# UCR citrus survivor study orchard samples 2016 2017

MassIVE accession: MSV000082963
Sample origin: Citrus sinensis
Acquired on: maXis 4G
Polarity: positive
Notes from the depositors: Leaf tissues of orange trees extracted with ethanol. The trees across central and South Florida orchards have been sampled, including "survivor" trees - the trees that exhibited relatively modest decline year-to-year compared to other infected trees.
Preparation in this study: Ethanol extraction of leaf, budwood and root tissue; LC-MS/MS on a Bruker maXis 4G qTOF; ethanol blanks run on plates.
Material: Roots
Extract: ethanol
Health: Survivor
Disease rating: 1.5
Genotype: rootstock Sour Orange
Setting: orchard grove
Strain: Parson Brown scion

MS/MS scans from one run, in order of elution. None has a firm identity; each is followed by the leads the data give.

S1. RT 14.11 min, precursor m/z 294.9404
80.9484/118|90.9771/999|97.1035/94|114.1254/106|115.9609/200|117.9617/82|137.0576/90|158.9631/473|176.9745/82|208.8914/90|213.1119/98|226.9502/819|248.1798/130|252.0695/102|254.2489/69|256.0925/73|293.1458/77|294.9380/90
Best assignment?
Likely inorganic or metal-containing ion. (p = 0.80)

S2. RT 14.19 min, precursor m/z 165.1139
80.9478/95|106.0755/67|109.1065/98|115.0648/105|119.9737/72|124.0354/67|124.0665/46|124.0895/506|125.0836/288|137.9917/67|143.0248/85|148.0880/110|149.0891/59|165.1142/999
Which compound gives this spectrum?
Composition C8H13N4+; not identified further. This scan alone may not settle the call.

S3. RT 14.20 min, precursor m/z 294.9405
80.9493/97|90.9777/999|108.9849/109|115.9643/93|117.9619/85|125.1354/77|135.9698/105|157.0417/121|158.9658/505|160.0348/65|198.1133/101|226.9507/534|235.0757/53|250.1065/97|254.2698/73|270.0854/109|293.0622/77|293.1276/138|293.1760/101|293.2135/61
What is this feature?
Likely inorganic or metal-containing ion. (p = 0.80)

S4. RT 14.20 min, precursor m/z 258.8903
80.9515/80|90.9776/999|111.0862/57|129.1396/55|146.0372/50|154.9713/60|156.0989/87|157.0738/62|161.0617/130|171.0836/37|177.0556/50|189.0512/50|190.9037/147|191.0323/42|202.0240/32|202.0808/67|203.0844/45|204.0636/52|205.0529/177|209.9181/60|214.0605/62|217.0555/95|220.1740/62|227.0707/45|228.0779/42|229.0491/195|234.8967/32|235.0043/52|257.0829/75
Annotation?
Likely salt cluster ion: CH5O4Cl2Na3K+. This scan alone may not settle the call. (p = 0.94)

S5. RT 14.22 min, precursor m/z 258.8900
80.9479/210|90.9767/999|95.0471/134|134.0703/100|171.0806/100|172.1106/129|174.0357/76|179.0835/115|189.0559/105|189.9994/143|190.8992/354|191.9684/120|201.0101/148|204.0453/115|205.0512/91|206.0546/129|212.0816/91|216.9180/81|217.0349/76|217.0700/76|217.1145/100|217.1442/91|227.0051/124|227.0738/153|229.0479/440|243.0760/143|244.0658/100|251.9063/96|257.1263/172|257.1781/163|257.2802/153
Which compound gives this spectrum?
Likely salt cluster ion: CH5O4Cl2Na3K+. This scan alone may not settle the call. (p = 0.94)

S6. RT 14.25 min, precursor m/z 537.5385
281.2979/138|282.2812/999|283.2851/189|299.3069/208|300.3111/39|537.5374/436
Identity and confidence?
Tentatively N-[2-(hexadecanoylamino)ethyl]hexadecanamide, CCCCCCCCCCCCCCCC(=O)NCCNC(=O)CCCCCCCCCCCCCCC or a related isomer (C34H68N2O2, [M+H]+). (p = 0.68).
Possible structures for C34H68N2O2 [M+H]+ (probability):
  N-[2-(hexadecanoylamino)ethyl]hexadecanamide, CCCCCCCCCCCCCCCC(=O)NCCNC(=O)CCCCCCCCCCCCCCC, p=0.68
  not listed, p=0.32
Peaks:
  537.5374 precursor
  299.3069 C18H39N2O+
  282.2812 C18H36NO+
  281.2979 C18H37N2+

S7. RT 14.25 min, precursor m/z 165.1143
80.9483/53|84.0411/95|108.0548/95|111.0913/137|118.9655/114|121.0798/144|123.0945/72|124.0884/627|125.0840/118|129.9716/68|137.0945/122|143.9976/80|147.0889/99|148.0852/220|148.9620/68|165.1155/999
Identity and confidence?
Composition C8H13N4+; not identified further. This scan alone may not settle the call. (p = 0.91).
Peaks:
  165.1155 precursor
  125.0840 C5H9N4+ (C3H4 lost)
  124.0884 C6H10N3+ (C2H3N lost)
  111.0913 C6H11N2+ (C2H2N2 lost)
  108.0548 C5H6N3+ (C3H7N lost)

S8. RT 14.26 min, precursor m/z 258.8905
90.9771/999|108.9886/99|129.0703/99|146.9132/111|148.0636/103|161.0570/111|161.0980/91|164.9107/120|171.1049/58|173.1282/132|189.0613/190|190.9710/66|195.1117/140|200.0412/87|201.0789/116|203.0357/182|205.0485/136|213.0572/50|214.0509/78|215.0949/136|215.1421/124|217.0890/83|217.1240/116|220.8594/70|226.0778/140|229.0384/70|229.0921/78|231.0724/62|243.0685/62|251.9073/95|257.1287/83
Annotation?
Likely salt cluster ion: CH5O4Cl2Na3K+. This scan alone may not settle the call. (p = 0.93)

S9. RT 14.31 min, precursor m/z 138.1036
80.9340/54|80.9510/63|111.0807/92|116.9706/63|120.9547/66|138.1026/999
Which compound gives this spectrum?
Best ion formula, uncertain: C7H12N3+. This scan alone may not settle the call.

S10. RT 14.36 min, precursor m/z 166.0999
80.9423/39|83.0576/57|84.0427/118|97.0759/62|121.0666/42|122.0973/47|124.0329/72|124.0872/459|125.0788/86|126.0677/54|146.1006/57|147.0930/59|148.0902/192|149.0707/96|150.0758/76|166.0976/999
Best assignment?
Losses from the precursor: H2O to 148.0902. Low-mass fragments fit 122.0973 C8H12N+, 121.0666 C8H9O+.

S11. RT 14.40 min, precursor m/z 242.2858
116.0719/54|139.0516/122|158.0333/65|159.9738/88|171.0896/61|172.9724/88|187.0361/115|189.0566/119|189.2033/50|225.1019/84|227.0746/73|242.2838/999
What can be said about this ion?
Best ion formula, uncertain: C16H36N+. This scan alone may not settle the call.

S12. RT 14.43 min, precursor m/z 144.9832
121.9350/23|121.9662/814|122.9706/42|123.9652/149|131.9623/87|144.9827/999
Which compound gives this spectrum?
Likely inorganic or metal-containing ion. (p = 0.80)

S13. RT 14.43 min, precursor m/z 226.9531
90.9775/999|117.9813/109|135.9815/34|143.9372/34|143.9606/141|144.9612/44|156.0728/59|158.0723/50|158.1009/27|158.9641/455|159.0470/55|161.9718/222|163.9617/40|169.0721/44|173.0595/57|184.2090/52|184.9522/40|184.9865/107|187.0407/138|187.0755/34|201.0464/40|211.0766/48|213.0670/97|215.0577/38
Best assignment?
Likely inorganic or metal-containing ion. (p = 0.80)

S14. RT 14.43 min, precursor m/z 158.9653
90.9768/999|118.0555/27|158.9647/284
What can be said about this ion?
Likely salt cluster ion: C2H2O4Na3+. This scan alone may not settle the call. (p = 0.90)

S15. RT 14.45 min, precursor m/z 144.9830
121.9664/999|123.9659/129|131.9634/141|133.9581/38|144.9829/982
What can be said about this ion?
Likely inorganic or metal-containing ion. This scan alone may not settle the call. (p = 0.76)

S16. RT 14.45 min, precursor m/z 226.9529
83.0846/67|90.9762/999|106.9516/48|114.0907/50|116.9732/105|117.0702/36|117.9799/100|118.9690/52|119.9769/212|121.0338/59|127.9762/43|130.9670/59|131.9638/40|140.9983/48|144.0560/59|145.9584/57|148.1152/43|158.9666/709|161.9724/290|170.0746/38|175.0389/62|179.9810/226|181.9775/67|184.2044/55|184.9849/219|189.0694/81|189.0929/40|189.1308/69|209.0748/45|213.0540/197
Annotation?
Likely inorganic or metal-containing ion. This scan alone may not settle the call. (p = 0.75)
